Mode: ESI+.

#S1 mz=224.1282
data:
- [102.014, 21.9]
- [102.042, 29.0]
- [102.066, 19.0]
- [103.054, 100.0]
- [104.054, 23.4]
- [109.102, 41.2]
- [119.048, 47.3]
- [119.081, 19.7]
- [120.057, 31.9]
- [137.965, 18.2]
Tentative composition C12H18NO3+. Much of the strong signal is not assigned to this ion. Retention 7.2 min.

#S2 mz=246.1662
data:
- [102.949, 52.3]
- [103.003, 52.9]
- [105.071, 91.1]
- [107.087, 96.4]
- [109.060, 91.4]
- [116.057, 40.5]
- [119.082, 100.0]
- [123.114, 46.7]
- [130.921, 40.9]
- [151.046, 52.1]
No confident match or formula. Retention 7.7 min.

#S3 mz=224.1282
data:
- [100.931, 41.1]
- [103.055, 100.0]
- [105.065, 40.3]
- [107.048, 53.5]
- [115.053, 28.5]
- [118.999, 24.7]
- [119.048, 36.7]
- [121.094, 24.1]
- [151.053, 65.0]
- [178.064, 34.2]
Tentative composition C12H18NO3+. Much of the strong signal is not assigned to this ion. Retention 7.6 min.

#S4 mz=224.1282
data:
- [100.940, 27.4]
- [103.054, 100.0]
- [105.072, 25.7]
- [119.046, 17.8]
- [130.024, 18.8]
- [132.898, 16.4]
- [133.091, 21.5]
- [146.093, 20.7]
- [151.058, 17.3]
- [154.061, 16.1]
Ion formula C12H18NO3+; adduct and structure open. Much of the strong signal is not assigned to this ion. Retention 8.1 min.

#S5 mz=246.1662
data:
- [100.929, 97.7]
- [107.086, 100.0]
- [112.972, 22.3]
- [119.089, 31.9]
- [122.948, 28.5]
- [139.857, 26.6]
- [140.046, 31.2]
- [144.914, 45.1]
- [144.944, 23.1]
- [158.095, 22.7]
Unknown. Retention 7.1 min.

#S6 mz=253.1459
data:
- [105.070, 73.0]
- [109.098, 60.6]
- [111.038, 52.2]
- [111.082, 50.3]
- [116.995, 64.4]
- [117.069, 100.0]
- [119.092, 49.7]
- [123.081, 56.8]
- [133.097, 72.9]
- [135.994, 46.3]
By mass alone: 105.070 C8H9+. Retention 8.1 min.

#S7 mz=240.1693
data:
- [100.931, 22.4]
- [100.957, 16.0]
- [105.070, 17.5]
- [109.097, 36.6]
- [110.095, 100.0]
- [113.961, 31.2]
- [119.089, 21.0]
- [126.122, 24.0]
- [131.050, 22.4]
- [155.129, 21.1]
By mass alone: 105.070 C8H9+. Retention 7.7 min.

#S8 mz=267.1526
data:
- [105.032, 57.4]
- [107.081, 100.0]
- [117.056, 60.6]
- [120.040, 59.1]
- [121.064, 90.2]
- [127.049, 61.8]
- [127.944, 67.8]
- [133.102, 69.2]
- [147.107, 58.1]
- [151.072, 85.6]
By mass alone: 133.102 C10H13+. Retention 7.9 min.

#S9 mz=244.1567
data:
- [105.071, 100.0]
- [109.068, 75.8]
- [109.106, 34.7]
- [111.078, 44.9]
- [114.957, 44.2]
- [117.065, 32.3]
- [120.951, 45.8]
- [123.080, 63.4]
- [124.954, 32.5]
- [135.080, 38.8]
Unknown. Retention 7.4 min.

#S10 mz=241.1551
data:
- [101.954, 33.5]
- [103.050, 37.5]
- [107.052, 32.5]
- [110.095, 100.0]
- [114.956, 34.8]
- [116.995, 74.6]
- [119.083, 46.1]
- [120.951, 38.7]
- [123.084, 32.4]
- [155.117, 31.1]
Tentative composition C12H21N2O3+. Much of the strong signal is not assigned to this ion. Retention 8.0 min.

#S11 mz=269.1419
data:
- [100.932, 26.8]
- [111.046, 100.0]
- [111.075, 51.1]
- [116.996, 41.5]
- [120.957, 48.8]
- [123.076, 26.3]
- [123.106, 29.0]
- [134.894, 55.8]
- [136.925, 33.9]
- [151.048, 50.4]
No confident match or formula. Retention 7.4 min.

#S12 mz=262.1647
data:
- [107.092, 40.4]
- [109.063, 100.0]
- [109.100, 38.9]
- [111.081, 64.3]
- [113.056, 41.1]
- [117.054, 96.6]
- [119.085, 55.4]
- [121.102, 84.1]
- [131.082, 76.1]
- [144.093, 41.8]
Tentative composition C12H24NO5+. Much of the strong signal is not assigned to this ion. Retention 8.2 min.

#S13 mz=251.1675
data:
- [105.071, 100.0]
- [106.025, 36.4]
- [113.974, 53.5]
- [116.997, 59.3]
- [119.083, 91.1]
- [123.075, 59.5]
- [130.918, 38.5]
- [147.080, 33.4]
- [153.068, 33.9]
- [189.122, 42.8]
No annotation. Retention 7.8 min.

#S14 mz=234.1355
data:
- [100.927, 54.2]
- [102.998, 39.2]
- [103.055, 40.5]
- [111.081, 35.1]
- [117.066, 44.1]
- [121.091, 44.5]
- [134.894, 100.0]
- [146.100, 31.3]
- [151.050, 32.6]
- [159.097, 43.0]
By mass alone: 111.081 C7H11O+. Retention 7.6 min.

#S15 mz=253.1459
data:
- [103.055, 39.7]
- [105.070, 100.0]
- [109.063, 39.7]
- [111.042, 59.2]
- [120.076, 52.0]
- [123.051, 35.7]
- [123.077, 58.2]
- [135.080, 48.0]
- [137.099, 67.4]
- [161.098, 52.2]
By mass alone: 105.070 C8H9+, 103.055 C8H7+. Retention 7.4 min.

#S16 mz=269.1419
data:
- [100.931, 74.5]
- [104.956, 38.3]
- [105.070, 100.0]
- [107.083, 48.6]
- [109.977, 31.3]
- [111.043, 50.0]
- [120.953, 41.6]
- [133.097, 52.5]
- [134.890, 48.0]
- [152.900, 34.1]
By mass alone: 105.070 C8H9+. Retention 8.2 min.

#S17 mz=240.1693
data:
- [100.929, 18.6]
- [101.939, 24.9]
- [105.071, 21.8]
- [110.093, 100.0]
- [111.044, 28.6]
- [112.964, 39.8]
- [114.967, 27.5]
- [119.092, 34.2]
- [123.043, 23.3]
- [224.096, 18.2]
No annotation. Retention 7.1 min.

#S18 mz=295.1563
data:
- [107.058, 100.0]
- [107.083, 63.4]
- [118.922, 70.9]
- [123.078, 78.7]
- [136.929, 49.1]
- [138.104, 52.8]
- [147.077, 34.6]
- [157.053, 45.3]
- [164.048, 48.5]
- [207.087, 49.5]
No confident match or formula. Retention 7.5 min.

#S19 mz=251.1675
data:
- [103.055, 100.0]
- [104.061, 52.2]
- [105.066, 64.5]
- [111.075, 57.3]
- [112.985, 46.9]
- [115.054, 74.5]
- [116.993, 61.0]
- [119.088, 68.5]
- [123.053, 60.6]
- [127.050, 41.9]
Unknown. Retention 8.2 min.

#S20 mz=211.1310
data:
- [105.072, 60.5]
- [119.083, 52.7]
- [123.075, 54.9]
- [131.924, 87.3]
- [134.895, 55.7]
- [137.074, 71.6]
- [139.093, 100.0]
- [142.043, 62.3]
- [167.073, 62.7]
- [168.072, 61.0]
Unassigned. Retention 7.3 min.

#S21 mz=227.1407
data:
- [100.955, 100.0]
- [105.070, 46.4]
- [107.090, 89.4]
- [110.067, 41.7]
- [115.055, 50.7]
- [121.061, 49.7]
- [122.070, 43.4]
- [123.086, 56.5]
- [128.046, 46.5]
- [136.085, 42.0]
By mass alone: 105.070 C8H9+. Retention 7.2 min.

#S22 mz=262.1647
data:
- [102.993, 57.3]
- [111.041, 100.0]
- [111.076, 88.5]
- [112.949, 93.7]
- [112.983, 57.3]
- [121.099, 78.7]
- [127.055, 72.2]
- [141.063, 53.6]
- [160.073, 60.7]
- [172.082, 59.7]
No annotation. Retention 7.1 min.

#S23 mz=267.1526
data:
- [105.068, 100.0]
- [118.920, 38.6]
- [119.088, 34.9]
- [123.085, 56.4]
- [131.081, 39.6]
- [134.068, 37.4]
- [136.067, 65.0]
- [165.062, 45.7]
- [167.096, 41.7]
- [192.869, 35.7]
No annotation. Retention 7.5 min.

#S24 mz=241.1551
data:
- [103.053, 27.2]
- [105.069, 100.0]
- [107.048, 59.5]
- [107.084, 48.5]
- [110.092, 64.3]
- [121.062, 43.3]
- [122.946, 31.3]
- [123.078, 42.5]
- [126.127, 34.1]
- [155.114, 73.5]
Tentative composition C12H21N2O3+. Much of the strong signal is not assigned to this ion. Retention 7.6 min.

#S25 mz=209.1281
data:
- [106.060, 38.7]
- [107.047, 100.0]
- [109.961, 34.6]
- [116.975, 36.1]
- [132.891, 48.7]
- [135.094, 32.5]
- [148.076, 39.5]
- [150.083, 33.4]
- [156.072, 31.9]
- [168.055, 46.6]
Tentative composition C11H17N2O2+. A better scan would help confirm this. Much of the strong signal is not assigned to this ion. Retention 7.5 min.

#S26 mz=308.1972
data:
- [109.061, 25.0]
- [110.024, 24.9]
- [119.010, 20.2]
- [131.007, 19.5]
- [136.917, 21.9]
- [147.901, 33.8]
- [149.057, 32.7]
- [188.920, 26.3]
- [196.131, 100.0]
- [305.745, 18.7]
Tentative composition C16H26N3O3+. Much of the strong signal is not assigned to this ion. Retention 8.1 min.

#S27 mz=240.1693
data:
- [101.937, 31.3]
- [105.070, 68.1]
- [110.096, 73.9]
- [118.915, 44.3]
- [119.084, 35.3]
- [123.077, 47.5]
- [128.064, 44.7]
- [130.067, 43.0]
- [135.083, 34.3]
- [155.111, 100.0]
By mass alone: 110.096 C7H12N+, 105.070 C8H9+. Retention 8.3 min.

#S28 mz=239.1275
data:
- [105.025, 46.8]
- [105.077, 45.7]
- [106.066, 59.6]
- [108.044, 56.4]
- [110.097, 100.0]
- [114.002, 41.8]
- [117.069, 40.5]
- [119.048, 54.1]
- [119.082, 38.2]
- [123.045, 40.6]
By mass alone: 123.045 C7H7O2+, 110.097 C7H12N+. Retention 7.9 min.

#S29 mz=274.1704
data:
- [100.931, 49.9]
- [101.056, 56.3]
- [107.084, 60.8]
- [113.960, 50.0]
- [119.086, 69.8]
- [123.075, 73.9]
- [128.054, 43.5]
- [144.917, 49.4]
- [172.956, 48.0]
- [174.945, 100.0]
Unknown. Retention 7.8 min.

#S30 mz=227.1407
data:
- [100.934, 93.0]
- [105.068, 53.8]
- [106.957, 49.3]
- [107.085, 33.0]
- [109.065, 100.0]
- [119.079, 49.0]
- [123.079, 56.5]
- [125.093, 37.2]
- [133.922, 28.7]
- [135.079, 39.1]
By mass alone: 109.065 C7H9O+. Retention 7.8 min.

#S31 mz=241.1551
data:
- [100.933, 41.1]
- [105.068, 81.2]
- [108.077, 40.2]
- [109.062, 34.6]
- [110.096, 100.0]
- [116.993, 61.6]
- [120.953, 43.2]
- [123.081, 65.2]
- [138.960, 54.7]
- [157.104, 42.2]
Tentative composition C12H21N2O3+. Much of the strong signal is not assigned to this ion. Retention 7.1 min.

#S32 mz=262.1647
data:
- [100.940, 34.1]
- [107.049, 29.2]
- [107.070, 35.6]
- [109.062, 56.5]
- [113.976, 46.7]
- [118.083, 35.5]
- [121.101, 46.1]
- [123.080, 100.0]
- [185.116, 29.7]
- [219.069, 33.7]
By mass alone: 107.070 C4H11O3+. Retention 7.5 min.

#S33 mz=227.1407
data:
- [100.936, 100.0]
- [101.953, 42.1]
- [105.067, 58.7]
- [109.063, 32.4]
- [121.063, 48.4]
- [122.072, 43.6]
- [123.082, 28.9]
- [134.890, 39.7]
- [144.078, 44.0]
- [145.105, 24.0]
Not annotated. Retention 8.2 min.

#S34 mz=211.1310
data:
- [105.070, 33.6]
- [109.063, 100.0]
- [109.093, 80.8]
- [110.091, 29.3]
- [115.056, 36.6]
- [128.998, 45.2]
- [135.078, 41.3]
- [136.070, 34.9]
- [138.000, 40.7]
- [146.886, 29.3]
Tentative composition C10H20NaO3+. Much of the strong signal is not assigned to this ion. Retention 7.7 min.

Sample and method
Listed for the study as a whole: rat, mouse
Mass spectrometer: 6530 QTOF/MS
Preparation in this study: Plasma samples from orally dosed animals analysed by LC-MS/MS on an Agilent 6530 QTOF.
Material: plasma
Time: 1 h
Data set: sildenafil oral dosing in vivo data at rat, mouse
